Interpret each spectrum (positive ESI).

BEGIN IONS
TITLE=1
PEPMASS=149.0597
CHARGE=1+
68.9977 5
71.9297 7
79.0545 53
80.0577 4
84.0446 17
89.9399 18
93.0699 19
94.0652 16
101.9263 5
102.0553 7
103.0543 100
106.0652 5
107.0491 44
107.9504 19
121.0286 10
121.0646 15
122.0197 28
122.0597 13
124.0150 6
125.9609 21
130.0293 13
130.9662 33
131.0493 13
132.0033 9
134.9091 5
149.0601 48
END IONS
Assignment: Ion C9H9O2+, likely [M+H]+ of C9H8O2; structure open. Confidence 0.85. RT = 30 s.
Annotated peaks: 149.0601 C9H9O2+ precursor; 131.0493 C9H7O+ loss of H2O; 121.0646 C8H9O+ loss of CO; 121.0286 C7H5O2+ loss of C2H4; 107.0491 C7H7O+ loss of C2H2O; 103.0543 C8H7+ loss of CH2O2; 93.0699 C7H9+ loss of C2O2; 79.0545 C6H7+ loss of C3H2O2; 68.9977 C3HO2+ loss of C6H8

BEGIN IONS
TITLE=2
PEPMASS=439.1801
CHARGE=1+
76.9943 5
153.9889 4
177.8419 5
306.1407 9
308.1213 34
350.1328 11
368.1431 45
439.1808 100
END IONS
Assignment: Best ion formula, uncertain: C23H27N4O3S+. Confidence 0.53. RT = 25 s.
Possible structures for C23H26N4O3S [M+H]+ (probability): CNCC(=O)NC1CCN2C(=O)c3cc(-c4ccc(SC)cc4)ccc3NC(=O)C2C1, p=0.30; not listed, p=0.70
Annotated peaks: 439.1808 C23H27N4O3S+ precursor; 368.1431 C20H22N3O2S+ loss of C3H5NO; 350.1328 C20H20N3OS+ loss of C3H7NO2; 308.1213 C18H18N3S+; 306.1407 C16H22N2O2S+•

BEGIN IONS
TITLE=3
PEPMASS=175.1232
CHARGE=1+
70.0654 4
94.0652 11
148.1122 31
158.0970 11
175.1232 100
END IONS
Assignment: Ion C11H15N2+, likely [M+H]+ of C11H14N2; structure open. Confidence 0.86. RT = 38 s.
Annotated peaks: 175.1232 C11H15N2+ precursor; 158.0970 C11H12N+ loss of NH3; 148.1122 C10H14N+ loss of HCN; 94.0652 C6H8N+ loss of C5H7N; 70.0654 C4H8N+

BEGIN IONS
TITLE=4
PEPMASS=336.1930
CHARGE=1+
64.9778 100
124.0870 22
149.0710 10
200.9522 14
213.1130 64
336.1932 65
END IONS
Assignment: Best ion formula, uncertain: C18H22N7+. This ion alone may not settle the call. RT = 712 s

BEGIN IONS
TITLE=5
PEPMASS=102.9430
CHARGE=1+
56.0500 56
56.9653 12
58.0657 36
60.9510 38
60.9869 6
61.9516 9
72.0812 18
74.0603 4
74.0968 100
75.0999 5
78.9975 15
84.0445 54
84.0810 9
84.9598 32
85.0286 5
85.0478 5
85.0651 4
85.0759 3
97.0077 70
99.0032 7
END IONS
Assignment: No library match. No formula scored well. RT = 21 s

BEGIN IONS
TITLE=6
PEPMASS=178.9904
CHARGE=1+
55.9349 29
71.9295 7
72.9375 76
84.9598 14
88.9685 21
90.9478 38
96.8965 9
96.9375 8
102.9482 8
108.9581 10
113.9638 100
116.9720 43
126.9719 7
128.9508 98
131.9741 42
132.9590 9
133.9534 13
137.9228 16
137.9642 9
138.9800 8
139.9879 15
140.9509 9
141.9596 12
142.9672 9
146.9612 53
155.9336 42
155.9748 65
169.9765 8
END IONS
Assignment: Likely inorganic or metal-containing ion. Confidence 0.80. RT = 718 s

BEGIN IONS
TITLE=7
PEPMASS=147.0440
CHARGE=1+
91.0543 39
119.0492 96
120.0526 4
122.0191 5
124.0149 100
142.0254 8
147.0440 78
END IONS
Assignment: Composition C9H7O2+; not identified further. Confidence 0.98. RT = 152 s.
Annotated peaks: 147.0440 C9H7O2+ precursor; 119.0492 C8H7O+ loss of CO; 91.0543 C7H7+ loss of C2O2

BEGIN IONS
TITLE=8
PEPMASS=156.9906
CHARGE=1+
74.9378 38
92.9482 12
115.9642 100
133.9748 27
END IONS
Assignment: Likely inorganic or metal-containing ion. Confidence 0.80. RT = 717 s

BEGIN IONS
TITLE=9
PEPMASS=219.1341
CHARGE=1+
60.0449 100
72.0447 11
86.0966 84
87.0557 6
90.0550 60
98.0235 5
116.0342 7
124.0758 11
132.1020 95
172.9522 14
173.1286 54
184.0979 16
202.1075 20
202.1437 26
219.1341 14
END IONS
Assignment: [M+H]+ of C9H18N2O4; a weak lead is Serylleucine, CC(C)CC(NC(=O)C(N)CO)C(=O)O or something close to it. Confidence 0.63. RT = 32 s.
Possible structures for C9H18N2O4 [M+H]+ (probability): Serylleucine, CC(C)CC(NC(=O)C(N)CO)C(=O)O, p=0.20; Ser-Ile, CCC(C)C(NC(=O)C(N)CO)C(=O)O, p=0.19; not listed, p=0.61
Annotated peaks: 219.1341 C9H19N2O4+ precursor; 202.1075 C9H16NO4+ loss of NH3; 184.0979 C9H14NO3+ loss of H2O + NH3; 173.1286 C8H17N2O2+ loss of CH2O2; 132.1020 C6H14NO2+ loss of C3H5NO2; 124.0758 C7H10NO+ loss of C2H9NO3; 116.0342 C4H6NO3+; 98.0235 C4H4NO2+; 90.0550 C3H8NO2+; 87.0557 C3H7N2O+; 86.0966 C5H12N+; 72.0447 C3H6NO+; 60.0449 C2H6NO+

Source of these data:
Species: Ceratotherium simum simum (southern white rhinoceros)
Mass spectrometer: Q Exactive
Health: healthy
Latitude and longitude as deposited: 32.88 N, 117.23 W
Sex: female
Setting: zoo
Extract: methanol-water (1:1)
Material: feces
Method: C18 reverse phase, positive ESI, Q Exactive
Project: SD Zoo - Rhino fecal samples 2019
